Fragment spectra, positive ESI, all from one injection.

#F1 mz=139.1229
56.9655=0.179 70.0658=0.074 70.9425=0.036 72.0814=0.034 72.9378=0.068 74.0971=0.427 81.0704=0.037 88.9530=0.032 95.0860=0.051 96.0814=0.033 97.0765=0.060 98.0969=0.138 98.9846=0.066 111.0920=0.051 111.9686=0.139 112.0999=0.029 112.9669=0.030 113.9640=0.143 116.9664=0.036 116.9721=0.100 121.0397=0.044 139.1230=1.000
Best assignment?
Mass differences fit C2H4 to 111.0920, C3H6 to 97.0765. Ion formula probably C8H15N2+. The call may need more than this one scan. Observed at 3.4 min.

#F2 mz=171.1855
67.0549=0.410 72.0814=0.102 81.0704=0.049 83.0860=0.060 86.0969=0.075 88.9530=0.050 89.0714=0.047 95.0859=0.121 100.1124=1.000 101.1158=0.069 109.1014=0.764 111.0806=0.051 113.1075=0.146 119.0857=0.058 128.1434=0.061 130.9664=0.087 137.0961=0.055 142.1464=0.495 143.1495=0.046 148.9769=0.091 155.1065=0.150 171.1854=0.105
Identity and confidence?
Fragment formulas: 100.1124 C6H14N+, 67.0549 C5H7+. Likely formula C10H22N2 ([M+H]+, ion C10H23N2+). Observed at 3.4 min.

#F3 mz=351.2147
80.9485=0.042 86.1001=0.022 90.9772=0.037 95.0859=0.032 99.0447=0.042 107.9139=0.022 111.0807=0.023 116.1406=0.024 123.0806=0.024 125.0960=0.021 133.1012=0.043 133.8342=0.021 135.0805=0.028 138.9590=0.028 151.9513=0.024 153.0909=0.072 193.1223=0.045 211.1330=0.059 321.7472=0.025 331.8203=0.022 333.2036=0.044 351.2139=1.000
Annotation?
Likely formula C18H32O5 ([M+Na]+, ion C18H32NaO5+). This ion alone may not settle the call. Observed at 3.5 min.

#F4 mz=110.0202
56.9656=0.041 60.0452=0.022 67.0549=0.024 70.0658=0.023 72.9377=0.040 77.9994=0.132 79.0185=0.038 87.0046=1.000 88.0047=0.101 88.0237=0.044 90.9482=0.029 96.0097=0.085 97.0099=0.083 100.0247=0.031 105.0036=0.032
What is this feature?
Likely magnesium adduct ion: MgC2H4N3O+. A better scan would help confirm this. Observed at 3.5 min.

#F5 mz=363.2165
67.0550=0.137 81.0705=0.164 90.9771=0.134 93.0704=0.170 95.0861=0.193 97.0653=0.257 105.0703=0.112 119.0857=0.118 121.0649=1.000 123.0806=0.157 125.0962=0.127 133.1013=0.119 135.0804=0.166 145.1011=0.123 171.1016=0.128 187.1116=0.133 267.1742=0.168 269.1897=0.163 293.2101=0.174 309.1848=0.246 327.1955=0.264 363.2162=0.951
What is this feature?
Mass differences fit 2 H2O to 327.1955, 3 H2O to 309.1848. [M+H]+ of C21H30O5; probably Hydrocortisone, CC12CCC(=O)C=C1CCC1C2C(O)CC2(C)C1CCC2(O)C(=O)CO or a near isomer. Likely class: Steroids and steroid derivatives. Observed at 3.5 min.
Chance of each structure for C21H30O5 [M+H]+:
  Hydrocortisone, CC12CCC(=O)C=C1CCC1C2C(O)CC2(C)C1CCC2(O)C(=O)CO: 0.11
  CC12CCC(=O)C=C1CCC1(O)C2CCC2(C)C1CCC2(O)C(=O)CO: 0.06
  18-hydroxycorticosterone, CC12CCC(=O)C=C1CCC1C2C(O)CC2(CO)C(C(=O)CO)CCC12: 0.05
  CC12CCC(=O)C=C1CCC1C2CCC2(C)C(O)(C(=O)CO)CCC12O: 0.04
  other: 0.74

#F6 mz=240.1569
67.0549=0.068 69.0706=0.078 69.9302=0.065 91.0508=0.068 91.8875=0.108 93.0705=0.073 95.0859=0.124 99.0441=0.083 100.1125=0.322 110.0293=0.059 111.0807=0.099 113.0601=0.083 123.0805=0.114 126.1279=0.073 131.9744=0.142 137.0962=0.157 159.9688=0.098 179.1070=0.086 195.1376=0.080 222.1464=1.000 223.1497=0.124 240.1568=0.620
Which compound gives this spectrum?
Mass differences fit H2O to 222.1464. By mass alone: 126.1279 C8H16N+, 100.1125 C6H14N+. Formula candidates: C11H23NNaO3+, score 0.28. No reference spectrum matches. Observed at 3.5 min.

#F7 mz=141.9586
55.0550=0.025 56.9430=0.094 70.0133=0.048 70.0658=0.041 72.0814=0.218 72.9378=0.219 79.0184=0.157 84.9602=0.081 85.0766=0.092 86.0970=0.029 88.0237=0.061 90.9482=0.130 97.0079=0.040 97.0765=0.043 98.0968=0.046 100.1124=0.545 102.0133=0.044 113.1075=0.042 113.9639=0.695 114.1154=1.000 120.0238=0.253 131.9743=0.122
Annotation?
Likely iron adduct ion: FeC3H4NO2+. Observed at 3.5 min.

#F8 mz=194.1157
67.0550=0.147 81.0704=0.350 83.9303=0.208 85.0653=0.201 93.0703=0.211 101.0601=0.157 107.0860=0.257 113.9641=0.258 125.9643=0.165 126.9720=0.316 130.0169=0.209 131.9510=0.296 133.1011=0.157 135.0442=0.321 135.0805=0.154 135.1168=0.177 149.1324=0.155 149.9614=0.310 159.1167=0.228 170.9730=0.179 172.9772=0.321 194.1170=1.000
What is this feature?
Likely inorganic or metal-containing ion. A better scan would help confirm this. Observed at 3.5 min.

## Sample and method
Sample origin: Homo sapiens
MS platform: Q Exactive
Study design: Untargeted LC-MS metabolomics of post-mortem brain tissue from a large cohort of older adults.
Material: brain tissue
Project: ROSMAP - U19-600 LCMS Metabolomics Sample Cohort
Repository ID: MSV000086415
